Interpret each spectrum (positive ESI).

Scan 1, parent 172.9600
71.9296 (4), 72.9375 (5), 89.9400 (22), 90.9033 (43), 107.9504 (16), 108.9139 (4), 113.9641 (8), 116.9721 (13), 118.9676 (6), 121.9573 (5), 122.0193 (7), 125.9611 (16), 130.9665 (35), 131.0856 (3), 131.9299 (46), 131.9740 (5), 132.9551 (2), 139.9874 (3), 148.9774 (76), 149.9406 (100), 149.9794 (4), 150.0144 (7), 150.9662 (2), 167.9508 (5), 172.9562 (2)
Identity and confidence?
Reads as inorganic or metal-containing ion. (p = 0.80). It comes off at 7.3 min.

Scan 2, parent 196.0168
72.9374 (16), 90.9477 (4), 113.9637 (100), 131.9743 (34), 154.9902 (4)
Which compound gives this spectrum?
Reads as inorganic or metal-containing ion. (p = 0.80). It comes off at 7.4 min.

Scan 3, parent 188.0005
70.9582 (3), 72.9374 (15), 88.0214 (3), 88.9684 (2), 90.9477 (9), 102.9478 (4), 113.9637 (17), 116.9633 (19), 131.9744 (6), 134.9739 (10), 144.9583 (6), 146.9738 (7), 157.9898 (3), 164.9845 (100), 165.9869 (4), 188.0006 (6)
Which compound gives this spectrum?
Reads as inorganic or metal-containing ion. (p = 0.80). It comes off at 7.4 min.

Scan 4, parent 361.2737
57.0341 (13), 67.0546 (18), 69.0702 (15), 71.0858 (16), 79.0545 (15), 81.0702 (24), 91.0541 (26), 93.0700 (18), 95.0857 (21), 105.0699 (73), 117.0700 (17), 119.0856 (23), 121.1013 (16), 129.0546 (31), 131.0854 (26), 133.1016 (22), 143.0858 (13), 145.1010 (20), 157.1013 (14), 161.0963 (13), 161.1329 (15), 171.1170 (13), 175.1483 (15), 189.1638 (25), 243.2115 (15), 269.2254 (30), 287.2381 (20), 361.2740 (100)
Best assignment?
Probably MG 20:4, C23H38O4, as [M+H-H2O]+. (p = 0.71). It comes off at 7.4 min.
Assigned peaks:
  57.0341 C3H5O+
  67.0546 C5H7+
  69.0702 C5H9+
  71.0858 C5H11+
  79.0545 C6H7+
  81.0702 C6H9+
  91.0541 C7H7+
  93.0700 C7H9+
  95.0857 C7H11+
  105.0699 C8H9+
  117.0700 C9H9+
  119.0856 C9H11+
  121.1013 C9H13+
  129.0546 C6H9O3+
  131.0854 C10H11+
  133.1016 C10H13+
  143.0858 C11H11+
  145.1010 C11H13+
  157.1013 C12H13+
  161.0963 C11H13O+
  161.1329 C12H17+
  171.1170 C13H15+
  175.1483 C13H19+
  189.1638 C14H21+
  243.2115 C18H27+
  287.2381 C20H31O+ (C3H6O2 lost)
  361.2740 C23H37O3+ (precursor)

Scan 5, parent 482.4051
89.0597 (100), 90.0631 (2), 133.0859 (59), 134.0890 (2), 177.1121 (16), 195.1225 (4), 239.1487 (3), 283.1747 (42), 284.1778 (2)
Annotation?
Likely formula C25H52O7 ([M+NH4]+, ion C25H56NO7+). Likely class: Organooxygen compounds. (p = 0.89). It comes off at 7.4 min.
Assigned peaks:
  283.1747 C12H27O7+
Possible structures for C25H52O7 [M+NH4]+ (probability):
  CCCCCCCCCCCCCOCCOCCOCCOCCOCCOCCO (0.27)
  CCCCCCCCCCCC(C)OCCOCCOCCOCCOCCOCCO (in silico) (0.08)
  other (0.65)

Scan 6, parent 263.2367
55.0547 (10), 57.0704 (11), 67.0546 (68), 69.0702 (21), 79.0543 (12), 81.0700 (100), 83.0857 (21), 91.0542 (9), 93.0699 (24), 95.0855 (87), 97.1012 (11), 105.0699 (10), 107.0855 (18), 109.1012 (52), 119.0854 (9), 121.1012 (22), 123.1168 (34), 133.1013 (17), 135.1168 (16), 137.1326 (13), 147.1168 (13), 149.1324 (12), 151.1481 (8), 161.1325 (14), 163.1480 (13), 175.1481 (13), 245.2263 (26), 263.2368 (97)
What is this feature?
Ion formula C18H31O+; adduct and structure open. Likely class: Fatty Acyls. (p = 1.00). It comes off at 7.4 min.
Assigned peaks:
  55.0547 C4H7+
  57.0704 C4H9+
  67.0546 C5H7+
  69.0702 C5H9+
  79.0543 C6H7+
  81.0700 C6H9+
  83.0857 C6H11+
  91.0542 C7H7+
  93.0699 C7H9+
  95.0855 C7H11+
  97.1012 C7H13+
  105.0699 C8H9+
  107.0855 C8H11+
  109.1012 C8H13+
  119.0854 C9H11+
  121.1012 C9H13+
  123.1168 C9H15+
  133.1013 C10H13+
  135.1168 C10H15+
  137.1326 C10H17+
  147.1168 C11H15+
  149.1324 C11H17+
  151.1481 C11H19+
  161.1325 C12H17+
  163.1480 C12H19+
  175.1481 C13H19+ (C5H12O lost)
  245.2263 C18H29+ (H2O lost)
  263.2368 C18H31O+ (precursor)

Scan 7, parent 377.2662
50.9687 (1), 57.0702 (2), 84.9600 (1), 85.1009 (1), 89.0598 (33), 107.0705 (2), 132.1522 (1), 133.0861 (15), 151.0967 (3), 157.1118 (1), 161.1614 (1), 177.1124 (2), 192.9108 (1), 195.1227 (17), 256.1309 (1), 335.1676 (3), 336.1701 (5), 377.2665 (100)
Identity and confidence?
A weak lead: MG 18:2, C21H38O4, [M+Na]+. This ion alone may not settle the call. (p = 0.54). It comes off at 7.4 min.
Assigned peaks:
  57.0702 C4H9+
  107.0705 C4H11O3+
  151.0967 C6H15O4+
  377.2665 C21H38NaO4+ (precursor)

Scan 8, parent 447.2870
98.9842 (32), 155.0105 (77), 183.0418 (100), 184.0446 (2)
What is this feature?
Best ion formula, uncertain: C23H44O6P+. This ion alone may not settle the call. (p = 0.82). It comes off at 7.4 min.
Assigned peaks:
  98.9842 H4O4P+
  155.0105 C3H8O5P+
  183.0418 C5H12O5P+

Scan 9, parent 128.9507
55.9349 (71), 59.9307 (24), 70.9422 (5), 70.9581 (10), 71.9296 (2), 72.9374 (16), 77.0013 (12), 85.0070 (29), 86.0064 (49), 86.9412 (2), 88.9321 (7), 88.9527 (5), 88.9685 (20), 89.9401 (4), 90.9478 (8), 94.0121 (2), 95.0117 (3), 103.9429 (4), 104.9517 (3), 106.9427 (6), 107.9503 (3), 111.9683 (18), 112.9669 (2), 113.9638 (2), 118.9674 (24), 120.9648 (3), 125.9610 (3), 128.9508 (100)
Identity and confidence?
Reads as inorganic or metal-containing ion. (p = 0.80). It comes off at 7.5 min.

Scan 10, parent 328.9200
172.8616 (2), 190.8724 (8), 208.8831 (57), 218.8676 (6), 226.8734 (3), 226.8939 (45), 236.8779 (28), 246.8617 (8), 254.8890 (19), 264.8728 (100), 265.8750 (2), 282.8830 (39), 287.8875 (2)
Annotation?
Reads as inorganic or metal-containing ion. (p = 0.80). It comes off at 7.5 min.

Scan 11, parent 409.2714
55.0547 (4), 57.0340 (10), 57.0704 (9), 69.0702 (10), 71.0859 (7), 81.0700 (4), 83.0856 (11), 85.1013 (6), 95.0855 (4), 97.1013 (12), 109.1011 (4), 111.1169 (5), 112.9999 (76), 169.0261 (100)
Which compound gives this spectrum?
Likely formula C20H41O6P ([M+H]+, ion C20H42O6P+). (p = 0.90). It comes off at 7.5 min.
Assigned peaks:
  57.0340 C3H5O+
  57.0704 C4H9+
  69.0702 C5H9+
  71.0859 C5H11+
  81.0700 C6H9+
  83.0856 C6H11+
  85.1013 C6H13+
  95.0855 C7H11+
  97.1013 C7H13+
  111.1169 C8H15+
  112.9999 CH6O4P+
  169.0261 C4H10O5P+
Possible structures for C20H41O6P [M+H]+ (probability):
  CCCCCCCCCCCCCCCC1OCC(COP(=O)(O)OC)O1 (in silico) (0.19)
  other (0.81)

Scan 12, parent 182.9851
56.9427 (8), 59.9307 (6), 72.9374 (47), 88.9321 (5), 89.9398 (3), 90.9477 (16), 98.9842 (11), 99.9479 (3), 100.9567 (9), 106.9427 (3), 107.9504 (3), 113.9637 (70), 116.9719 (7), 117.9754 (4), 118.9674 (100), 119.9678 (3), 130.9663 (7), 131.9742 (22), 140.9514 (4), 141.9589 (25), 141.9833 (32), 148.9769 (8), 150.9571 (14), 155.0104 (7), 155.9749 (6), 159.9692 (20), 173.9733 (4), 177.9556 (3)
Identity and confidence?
Reads as inorganic or metal-containing ion. (p = 0.80). It comes off at 7.5 min.

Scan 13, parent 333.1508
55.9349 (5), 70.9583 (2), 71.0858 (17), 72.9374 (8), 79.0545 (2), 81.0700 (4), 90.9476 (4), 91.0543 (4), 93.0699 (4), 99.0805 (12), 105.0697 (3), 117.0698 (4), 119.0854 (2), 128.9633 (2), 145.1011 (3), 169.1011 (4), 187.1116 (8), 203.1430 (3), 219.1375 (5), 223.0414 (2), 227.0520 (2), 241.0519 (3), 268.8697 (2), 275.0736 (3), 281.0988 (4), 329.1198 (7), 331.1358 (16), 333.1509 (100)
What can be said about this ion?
Likely iron adduct ion: FeC16H27N3O+. This scan alone may not settle the call. (p = 0.65). It comes off at 7.5 min.

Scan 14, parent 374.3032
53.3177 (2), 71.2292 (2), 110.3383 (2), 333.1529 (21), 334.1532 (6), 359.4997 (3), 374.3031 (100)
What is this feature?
Ion formula C22H41NNaO2+; adduct and structure open. This ion alone may not settle the call. It comes off at 7.5 min.

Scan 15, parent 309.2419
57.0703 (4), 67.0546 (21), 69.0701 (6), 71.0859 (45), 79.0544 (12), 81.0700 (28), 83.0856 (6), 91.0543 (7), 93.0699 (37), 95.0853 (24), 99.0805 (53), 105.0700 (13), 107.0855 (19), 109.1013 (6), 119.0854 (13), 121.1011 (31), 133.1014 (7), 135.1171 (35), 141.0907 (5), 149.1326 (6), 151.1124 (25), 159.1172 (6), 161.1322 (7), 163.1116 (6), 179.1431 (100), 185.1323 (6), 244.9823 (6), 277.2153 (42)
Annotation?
A weak lead: FA 18:3;O methyl ester, C19H32O3, [M+H]+. (p = 0.64). It comes off at 7.5 min.
Assigned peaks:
  57.0703 C4H9+
  67.0546 C5H7+
  69.0701 C5H9+
  71.0859 C5H11+
  79.0544 C6H7+
  81.0700 C6H9+
  83.0856 C6H11+
  91.0543 C7H7+
  93.0699 C7H9+
  95.0853 C7H11+
  99.0805 C6H11O+
  105.0700 C8H9+
  107.0855 C8H11+
  109.1013 C8H13+
  119.0854 C9H11+
  121.1011 C9H13+
  133.1014 C10H13+
  135.1171 C10H15+
  141.0907 C8H13O2+
  149.1326 C11H17+
  151.1124 C10H15O+
  159.1172 C12H15+
  161.1322 C12H17+
  163.1116 C11H15O+
  179.1431 C12H19O+
  277.2153 C18H29O2+ (CH4O lost)

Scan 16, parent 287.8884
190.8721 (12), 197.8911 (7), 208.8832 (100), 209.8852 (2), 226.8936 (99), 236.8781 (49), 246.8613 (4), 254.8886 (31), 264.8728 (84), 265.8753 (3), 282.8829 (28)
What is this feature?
Reads as inorganic or metal-containing ion. (p = 0.80). It comes off at 7.5 min.

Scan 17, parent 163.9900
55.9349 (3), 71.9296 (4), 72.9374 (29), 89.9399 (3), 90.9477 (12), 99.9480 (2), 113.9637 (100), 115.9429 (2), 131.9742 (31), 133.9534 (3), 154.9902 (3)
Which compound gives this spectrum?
Reads as inorganic or metal-containing ion. (p = 0.80). It comes off at 7.5 min.

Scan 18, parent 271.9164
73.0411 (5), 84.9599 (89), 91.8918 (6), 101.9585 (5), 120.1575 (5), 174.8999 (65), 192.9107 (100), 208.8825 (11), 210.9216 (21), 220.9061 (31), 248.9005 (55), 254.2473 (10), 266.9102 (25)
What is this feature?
Reads as inorganic or metal-containing ion. (p = 0.80). It comes off at 7.5 min.

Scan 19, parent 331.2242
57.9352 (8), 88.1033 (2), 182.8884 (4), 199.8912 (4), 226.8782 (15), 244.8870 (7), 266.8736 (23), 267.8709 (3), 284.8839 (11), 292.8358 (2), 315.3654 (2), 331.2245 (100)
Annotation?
Ion formula C19H32NaO3+; adduct and structure open. This ion alone may not settle the call. It comes off at 7.6 min.

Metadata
Species: Mus musculus
Acquired on: Q Exactive
Preparation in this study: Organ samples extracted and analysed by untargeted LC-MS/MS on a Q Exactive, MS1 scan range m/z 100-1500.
Sample: material: lung; sex: female
Data set: ABX 3D Mouse Plates 22-28
